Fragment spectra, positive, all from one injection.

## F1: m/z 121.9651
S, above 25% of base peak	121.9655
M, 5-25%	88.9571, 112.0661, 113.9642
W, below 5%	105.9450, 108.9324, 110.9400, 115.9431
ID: Reads as inorganic or metal-containing ion. A better scan would help confirm this. (p = 0.71). Observed at 396 s.

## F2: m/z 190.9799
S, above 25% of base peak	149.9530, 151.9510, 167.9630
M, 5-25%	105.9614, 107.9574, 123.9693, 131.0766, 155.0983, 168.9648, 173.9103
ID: Reads as inorganic or metal-containing ion. (p = 0.80). Observed at 398 s.

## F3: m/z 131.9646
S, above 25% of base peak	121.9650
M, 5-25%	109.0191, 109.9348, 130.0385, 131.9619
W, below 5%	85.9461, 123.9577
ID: Probably not a sample metabolite as such: iron adduct ion, FeC4H5Na+. (p = 0.95). Observed at 399 s.

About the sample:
Species: Citrus sinensis
Mass spectrometer: maXis 4G
Preparation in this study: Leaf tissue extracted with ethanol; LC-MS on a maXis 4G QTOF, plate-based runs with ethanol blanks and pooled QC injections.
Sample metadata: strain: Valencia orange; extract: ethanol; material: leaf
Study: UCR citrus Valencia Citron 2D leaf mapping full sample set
